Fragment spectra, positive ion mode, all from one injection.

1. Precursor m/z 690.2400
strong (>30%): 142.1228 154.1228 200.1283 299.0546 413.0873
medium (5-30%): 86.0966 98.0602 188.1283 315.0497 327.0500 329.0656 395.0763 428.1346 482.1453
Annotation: Tentative formulas, best first: C33H40NO15+ 0.69. Assuming C33H40NO15+: assigned ions: 482.1453 C25H24NO9+, 428.1346 C22H22NO8+, 413.0873 C21H17O9+, 395.0763 C21H15O8+, 329.0656 C17H13O7+, 327.0500 C17H11O7+, 315.0497 C16H11O7+, 299.0546 C16H11O6+, 200.1283 C10H18NO3+, 188.1283 C9H18NO3+, 154.1228 C9H16NO+. Elutes at 581 s.

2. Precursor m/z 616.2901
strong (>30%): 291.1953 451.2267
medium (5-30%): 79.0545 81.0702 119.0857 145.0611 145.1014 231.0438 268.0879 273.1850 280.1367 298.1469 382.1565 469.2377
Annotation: Ion formula probably C28H46N3O10S+. A better scan would help confirm this. Estimated probability 0.76. Elutes at 578 s.
Annotated peaks: 469.2377: C23H37N2O6S+ (loss of C5H9NO4); 451.2267: C23H35N2O5S+ (loss of C5H11NO5); 291.1953: C18H27O3+; 280.1367: C15H22NO2S+; 273.1850: C18H25O2+; 268.0879: C18H10N3+; 145.1014: C11H13+; 145.0611: C5H9N2O3+; 119.0857: C9H11+; 81.0702: C6H9+; 79.0545: C6H7+

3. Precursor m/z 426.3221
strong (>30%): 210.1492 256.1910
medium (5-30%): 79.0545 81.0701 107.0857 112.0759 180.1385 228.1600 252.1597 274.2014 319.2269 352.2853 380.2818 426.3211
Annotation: Ion formula probably C24H44NO5+. Estimated probability 0.81. Elutes at 566 s.
Annotated peaks: 426.3211: precursor; 380.2818: C22H38NO4+ (loss of C2H6O); 352.2853: C21H38NO3+ (loss of C3H6O2); 274.2014: C14H28NO4+ (loss of C10H16O); 256.1910: C14H26NO3+ (loss of C10H18O2); 252.1597: C14H22NO3+ (loss of C10H22O2); 228.1600: C12H22NO3+ (loss of C12H22O2); 210.1492: C12H20NO2+; 180.1385: C11H18NO+; 112.0759: C6H10NO+; 107.0857: C8H11+; 81.0701: C6H9+; 79.0545: C6H7+

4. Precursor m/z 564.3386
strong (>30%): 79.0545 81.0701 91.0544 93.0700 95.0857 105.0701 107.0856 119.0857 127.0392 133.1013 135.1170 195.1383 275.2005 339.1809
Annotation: Ion formula probably C27H50NO11+. Estimated probability 0.59. Elutes at 588 s.
Annotated peaks: 275.2005: C18H27O2+; 195.1383: C12H19O2+; 135.1170: C10H15+; 127.0392: C6H7O3+; 119.0857: C9H11+; 107.0856: C8H11+; 105.0701: C8H9+; 95.0857: C7H11+; 93.0700: C7H9+; 91.0544: C7H7+; 81.0701: C6H9+; 79.0545: C6H7+

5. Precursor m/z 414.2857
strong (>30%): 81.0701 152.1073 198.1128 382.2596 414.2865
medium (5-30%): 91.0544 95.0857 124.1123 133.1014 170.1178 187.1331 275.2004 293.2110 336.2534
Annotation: Precursor loses CH4O to 382.2596. Tentative formulas, best first: C22H40NO6+ 0.83. Assuming C22H40NO6+: peaks explained: 382.2596 C21H36NO5+, 336.2534 C20H34NO3+, 293.2110 C18H29O3+, 198.1128 C10H16NO3+, 187.1331 C10H19O3+, 170.1178 C9H16NO2+, 152.1073 C9H14NO+, 95.0857 C7H11+, 91.0544 C7H7+, 81.0701 C6H9+. Elutes at 577 s.

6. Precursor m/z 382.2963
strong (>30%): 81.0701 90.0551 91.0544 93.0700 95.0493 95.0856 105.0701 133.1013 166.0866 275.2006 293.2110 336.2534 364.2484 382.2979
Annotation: Ion formula C22H40NO4+; adduct and structure open. A better scan would help confirm this. Estimated probability 0.95. Elutes at 570 s.
Annotated peaks: 382.2979: precursor; 336.2534: C20H34NO3+ (loss of C2H6O); 293.2110: C18H29O3+ (loss of C4H11NO); 166.0866: C9H12NO2+; 105.0701: C8H9+; 95.0856: C7H11+; 95.0493: C6H7O+; 93.0700: C7H9+; 91.0544: C7H7+; 90.0551: C3H8NO2+; 81.0701: C6H9+

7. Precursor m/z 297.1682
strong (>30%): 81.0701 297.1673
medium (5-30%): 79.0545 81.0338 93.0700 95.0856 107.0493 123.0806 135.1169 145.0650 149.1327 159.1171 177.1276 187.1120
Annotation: Fragments with one fitting formula: 159.1171 C12H15+, 149.1327 C11H17+, 135.1169 C10H15+, 123.0806 C8H11O+, 107.0493 C7H7O+, 95.0856 C7H11+, 93.0700 C7H9+, 81.0701 C6H9+, 81.0338 C5H5O+, 79.0545 C6H7+. Tentative formulas, best first: C14H26NaO5+ 0.27. Elutes at 583 s.

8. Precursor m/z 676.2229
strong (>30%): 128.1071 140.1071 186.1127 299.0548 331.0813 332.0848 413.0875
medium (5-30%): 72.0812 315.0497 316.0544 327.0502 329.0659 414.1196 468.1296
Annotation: Ion formula probably C32H38NO15+. Estimated probability 0.56. Elutes at 570 s.
Annotated peaks: 468.1296: C24H22NO9+; 414.1196: C21H20NO8+; 413.0875: C21H17O9+; 331.0813: C17H15O7+; 329.0659: C17H13O7+; 327.0502: C17H11O7+; 315.0497: C16H11O7+; 299.0548: C16H11O6+; 186.1127: C9H16NO3+; 140.1071: C8H14NO+; 128.1071: C7H14NO+; 72.0812: C4H10N+

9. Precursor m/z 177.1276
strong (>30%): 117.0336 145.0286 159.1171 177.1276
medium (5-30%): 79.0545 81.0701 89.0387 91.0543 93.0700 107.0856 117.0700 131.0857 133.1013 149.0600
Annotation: Ion formula C12H17O+; adduct and structure open. Estimated probability 1.00. Elutes at 582 s.
Annotated peaks: 177.1276: precursor; 159.1171: C12H15+ (loss of H2O); 131.0857: C10H11+ (loss of C2H6O); 117.0700: C9H9+ (loss of C3H8O); 107.0856: C8H11+ (loss of C4H6O); 93.0700: C7H9+ (loss of C5H8O); 91.0543: C7H7+ (loss of C5H10O); 89.0387: C7H5+ (loss of C5H12O); 81.0701: C6H9+ (loss of C6H8O); 79.0545: C6H7+ (loss of C6H10O)

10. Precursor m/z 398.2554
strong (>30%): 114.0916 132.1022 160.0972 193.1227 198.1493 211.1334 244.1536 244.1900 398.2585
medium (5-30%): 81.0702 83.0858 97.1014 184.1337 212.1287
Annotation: Ion formula probably C21H36NO6+. A better scan would help confirm this. Estimated probability 0.69. Elutes at 556 s.
Annotated peaks: 398.2585: precursor; 244.1900: C13H26NO3+ (loss of C8H10O3); 212.1287: C11H18NO3+ (loss of C10H18O3); 211.1334: C12H19O3+ (loss of C9H17NO3); 198.1493: C11H20NO2+; 193.1227: C12H17O2+; 184.1337: C10H18NO2+; 160.0972: C7H14NO3+; 132.1022: C6H14NO2+; 114.0916: C6H12NO+; 97.1014: C7H13+; 83.0858: C6H11+; 81.0702: C6H9+

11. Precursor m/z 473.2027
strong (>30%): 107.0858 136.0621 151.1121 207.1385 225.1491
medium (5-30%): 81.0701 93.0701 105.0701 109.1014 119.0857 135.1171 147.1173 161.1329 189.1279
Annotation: C22H33O11+; most likely C22H32O11 as [M+H]+. No structure assigned. Estimated probability 0.86. Elutes at 560 s.
Annotated peaks: 225.1491: C13H21O3+; 207.1385: C13H19O2+; 189.1279: C13H17O+; 161.1329: C12H17+; 151.1121: C10H15O+; 147.1173: C11H15+; 135.1171: C10H15+; 119.0857: C9H11+; 109.1014: C8H13+; 107.0858: C8H11+; 105.0701: C8H9+; 93.0701: C7H9+; 81.0701: C6H9+

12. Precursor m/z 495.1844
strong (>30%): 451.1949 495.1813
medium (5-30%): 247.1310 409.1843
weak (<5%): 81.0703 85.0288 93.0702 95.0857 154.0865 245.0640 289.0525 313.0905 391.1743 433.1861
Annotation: Precursor loses CO2 to 451.1949, C3H2O3 to 409.1843. Fragments with one fitting formula: 154.0865 C8H12NO2+. Elutes at 560 s.

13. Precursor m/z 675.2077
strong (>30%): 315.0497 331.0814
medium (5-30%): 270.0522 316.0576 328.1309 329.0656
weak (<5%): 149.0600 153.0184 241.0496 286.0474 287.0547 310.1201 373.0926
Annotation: Ion formula probably C36H35O13+. Estimated probability 0.51. Elutes at 576 s.
Annotated peaks: 373.0926: C19H17O8+; 331.0814: C17H15O7+; 329.0656: C17H13O7+; 328.1309: C19H20O5+•; 315.0497: C16H11O7+; 270.0522: C15H10O5+•

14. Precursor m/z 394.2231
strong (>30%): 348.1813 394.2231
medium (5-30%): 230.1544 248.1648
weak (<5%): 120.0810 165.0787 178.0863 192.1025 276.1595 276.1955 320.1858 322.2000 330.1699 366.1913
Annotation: Precursor loses C2H6O to 348.1813, C6H10O4 to 248.1648. Tentative formulas, best first: C21H32NO6+ 0.86. Assuming C21H32NO6+: main product ions: 366.1913 C19H28NO6+, 348.1813 C19H26NO5+, 330.1699 C19H24NO4+, 320.1858 C18H26NO4+, 276.1595 C16H22NO3+, 248.1648 C15H22NO2+, 230.1544 C15H20NO+. Elutes at 571 s.

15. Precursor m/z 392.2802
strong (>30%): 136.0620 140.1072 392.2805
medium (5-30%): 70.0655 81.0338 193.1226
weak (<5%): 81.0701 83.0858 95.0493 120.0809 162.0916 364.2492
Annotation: Fragments with one fitting formula: 140.1072 C8H14NO+, 136.0620 C5H6N5+, 81.0338 C5H5O+, 70.0655 C4H8N+. Commonly read as 136.0620 (protonated adenine), though other structures fit. Elutes at 565 s.

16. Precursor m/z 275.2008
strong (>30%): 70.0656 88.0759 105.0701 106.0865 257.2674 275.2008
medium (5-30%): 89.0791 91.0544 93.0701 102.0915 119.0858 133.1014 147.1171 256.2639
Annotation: Fragments with one fitting formula: 147.1171 C11H15+, 119.0858 C9H11+, 105.0701 C8H9+, 93.0701 C7H9+, 91.0544 C7H7+, 70.0656 C4H8N+. Commonly read as 91.0544 (benzyl or tropylium), 70.0656 (proline immonium), though other structures fit. Elutes at 563 s.

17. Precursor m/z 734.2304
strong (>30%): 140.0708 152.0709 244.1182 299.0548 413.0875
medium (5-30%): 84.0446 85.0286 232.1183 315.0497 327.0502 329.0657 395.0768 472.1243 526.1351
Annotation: C34H40NO17+; most likely C34H39NO17 as [M+H]+. No structure assigned. Estimated probability 0.78. Elutes at 567 s.
Annotated peaks: 526.1351: C26H24NO11+; 472.1243: C23H22NO10+; 413.0875: C21H17O9+; 395.0768: C21H15O8+; 329.0657: C17H13O7+; 327.0502: C17H11O7+; 315.0497: C16H11O7+; 299.0548: C16H11O6+; 244.1182: C11H18NO5+; 232.1183: C10H18NO5+; 152.0709: C8H10NO2+; 140.0708: C7H10NO2+; 85.0286: C4H5O2+; 84.0446: C4H6NO+

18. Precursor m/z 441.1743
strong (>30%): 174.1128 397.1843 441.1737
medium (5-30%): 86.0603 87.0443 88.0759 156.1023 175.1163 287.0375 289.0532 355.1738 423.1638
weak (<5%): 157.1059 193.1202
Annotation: Ion formula C19H30NaO10+; adduct and structure open. A better scan would help confirm this. Elutes at 557 s.

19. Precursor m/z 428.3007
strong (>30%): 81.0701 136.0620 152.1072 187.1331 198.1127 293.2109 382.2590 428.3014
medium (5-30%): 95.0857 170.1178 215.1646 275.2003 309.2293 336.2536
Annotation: Ion formula probably C23H42NO6+. Estimated probability 0.63. Elutes at 591 s.
Annotated peaks: 428.3014: precursor; 382.2590: C21H36NO5+ (loss of C2H6O); 336.2536: C20H34NO3+ (loss of C3H8O3); 309.2293: C18H31NO3+•; 293.2109: C18H29O3+ (loss of C5H13NO3); 215.1646: C12H23O3+; 198.1127: C10H16NO3+; 187.1331: C10H19O3+; 170.1178: C9H16NO2+; 152.1072: C9H14NO+; 95.0857: C7H11+; 81.0701: C6H9+

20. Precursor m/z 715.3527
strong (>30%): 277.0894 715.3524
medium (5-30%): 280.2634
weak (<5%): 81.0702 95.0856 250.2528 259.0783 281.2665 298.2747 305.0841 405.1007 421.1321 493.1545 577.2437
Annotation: C33H56NaO15+; most likely C33H56O15 as [M+Na]+. No structure assigned. A better scan would help confirm this. Estimated probability 0.82. Elutes at 587 s.
Annotated peaks: 715.3524: precursor; 421.1321: C15H26NaO12+; 405.1007: C14H22NaO12+; 305.0841: C10H18NaO9+; 277.0894: C9H18NaO8+; 259.0783: C9H16NaO7+; 95.0856: C7H11+; 81.0702: C6H9+

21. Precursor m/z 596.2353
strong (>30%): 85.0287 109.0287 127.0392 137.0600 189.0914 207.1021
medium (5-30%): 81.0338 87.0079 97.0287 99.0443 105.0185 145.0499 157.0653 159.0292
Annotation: C28H38NO13+; most likely C28H34O13 as [M+NH4]+. No structure assigned. Estimated probability 0.81. Elutes at 563 s.
Annotated peaks: 207.1021: C12H15O3+; 189.0914: C12H13O2+; 159.0292: C6H7O5+; 157.0653: C11H9O+; 145.0499: C6H9O4+; 137.0600: C8H9O2+; 127.0392: C6H7O3+; 109.0287: C6H5O2+; 105.0185: C3H5O4+; 99.0443: C5H7O2+; 97.0287: C5H5O2+; 87.0079: C3H3O3+; 85.0287: C4H5O2+; 81.0338: C5H5O+

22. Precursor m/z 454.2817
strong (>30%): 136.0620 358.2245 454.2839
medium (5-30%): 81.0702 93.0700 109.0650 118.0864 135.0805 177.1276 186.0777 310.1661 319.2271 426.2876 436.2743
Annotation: Precursor loses CO to 426.2876. Tentative formulas, best first: C25H36N5O3+ 0.61. Top candidate: [M+H]+ of C25H35N5O3. Assuming C25H36N5O3+: peaks explained: 426.2876 C24H36N5O2+, 358.2245 C19H28N5O2+, 319.2271 C20H31O3+, 310.1661 C17H20N5O+, 186.0777 C9H8N5+, 177.1276 C12H17O+, 136.0620 C5H6N5+, 135.0805 C9H11O+, 118.0864 C5H12NO2+, 109.0650 C7H9O+, 93.0700 C7H9+, 81.0702 C6H9+. Elutes at 572 s.

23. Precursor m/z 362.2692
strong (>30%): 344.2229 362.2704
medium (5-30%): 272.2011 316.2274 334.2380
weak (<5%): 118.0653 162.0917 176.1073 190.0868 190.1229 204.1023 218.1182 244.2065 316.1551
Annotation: Ion formula C22H36NO3+; adduct and structure open. Estimated probability 0.96. Elutes at 558 s.
Annotated peaks: 362.2704: precursor; 334.2380: C20H32NO3+ (loss of C2H4); 316.2274: C20H30NO2+ (loss of C2H6O); 272.2011: C18H26NO+ (loss of C4H10O2); 244.2065: C17H26N+ (loss of C5H10O3); 218.1182: C13H16NO2+ (loss of C9H20O); 204.1023: C12H14NO2+ (loss of C10H22O); 190.1229: C12H16NO+ (loss of C10H20O2); 190.0868: C11H12NO2+ (loss of C11H24O); 176.1073: C11H14NO+ (loss of C11H22O2); 162.0917: C10H12NO+

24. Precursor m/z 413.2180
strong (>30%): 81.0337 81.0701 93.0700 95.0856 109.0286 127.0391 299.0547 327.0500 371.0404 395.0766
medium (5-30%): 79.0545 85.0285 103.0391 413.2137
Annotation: Ion formula probably C21H33O8+. A better scan would help confirm this. Estimated probability 0.88. Elutes at 590 s.
Annotated peaks: 413.2137: precursor; 127.0391: C6H7O3+; 109.0286: C6H5O2+; 103.0391: C4H7O3+; 95.0856: C7H11+; 93.0700: C7H9+; 85.0285: C4H5O2+; 81.0701: C6H9+; 81.0337: C5H5O+; 79.0545: C6H7+

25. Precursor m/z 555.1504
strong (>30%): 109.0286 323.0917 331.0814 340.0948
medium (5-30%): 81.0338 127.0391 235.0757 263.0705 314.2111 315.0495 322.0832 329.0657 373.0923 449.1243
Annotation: Tentative formulas, best first: C28H27O12+ 0.84. Top candidate: [M+H]+ of C28H26O12. Assuming C28H27O12+: assigned ions: 449.1243 C25H21O8+, 373.0923 C19H17O8+, 331.0814 C17H15O7+, 329.0657 C17H13O7+, 323.0917 C19H15O5+, 315.0495 C16H11O7+, 263.0705 C17H11O3+, 235.0757 C16H11O2+, 127.0391 C6H7O3+, 109.0286 C6H5O2+, 81.0338 C5H5O+. Elutes at 575 s.

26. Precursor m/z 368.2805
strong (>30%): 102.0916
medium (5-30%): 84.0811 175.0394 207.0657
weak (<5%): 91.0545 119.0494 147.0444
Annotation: Ion formula probably C21H38NO4+. Estimated probability 0.51. Elutes at 556 s.
Annotated peaks: 147.0444: C9H7O2+; 119.0494: C8H7O+; 102.0916: C5H12NO+; 84.0811: C5H10N+

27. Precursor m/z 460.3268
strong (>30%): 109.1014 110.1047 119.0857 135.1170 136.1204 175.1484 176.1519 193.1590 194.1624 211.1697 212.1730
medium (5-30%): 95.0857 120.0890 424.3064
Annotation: Ion formula probably C24H46NO7+. Estimated probability 0.76. Elutes at 577 s.
Annotated peaks: 424.3064: C24H42NO5+ (loss of 2 H2O); 211.1697: C13H23O2+; 193.1590: C13H21O+; 175.1484: C13H19+; 135.1170: C10H15+; 119.0857: C9H11+; 109.1014: C8H13+; 95.0857: C7H11+

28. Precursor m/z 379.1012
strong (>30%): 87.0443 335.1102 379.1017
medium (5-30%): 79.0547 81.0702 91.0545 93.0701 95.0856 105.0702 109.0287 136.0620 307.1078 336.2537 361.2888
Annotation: Fragments with one fitting formula: 136.0620 C5H6N5+, 109.0287 C6H5O2+, 105.0702 C8H9+, 95.0856 C7H11+, 93.0701 C7H9+, 91.0545 C7H7+, 87.0443 C4H7O2+, 81.0702 C6H9+, 79.0547 C6H7+. Commonly read as 136.0620 (protonated adenine), 91.0545 (benzyl or tropylium), though other structures fit. Elutes at 556 s.

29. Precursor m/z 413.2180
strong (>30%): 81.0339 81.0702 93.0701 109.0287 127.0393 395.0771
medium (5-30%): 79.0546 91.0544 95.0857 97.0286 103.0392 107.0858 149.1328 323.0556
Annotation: Fragments with one fitting formula: 149.1328 C11H17+, 127.0393 C6H7O3+, 109.0287 C6H5O2+, 107.0858 C8H11+, 103.0392 C4H7O3+, 97.0286 C5H5O2+, 95.0857 C7H11+, 93.0701 C7H9+, 91.0544 C7H7+, 81.0702 C6H9+, 81.0339 C5H5O+, 79.0546 C6H7+. Commonly read as 91.0544 (benzyl or tropylium), though other structures fit. Elutes at 561 s.

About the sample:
Species named by the depositors: Solanum lycopersicum
Acquired on: Q Exactive
Extract: methanol-water (1:1)
Method: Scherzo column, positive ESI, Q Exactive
Material: soil
Project: Tomato Endophyte Positive Mode
MassIVE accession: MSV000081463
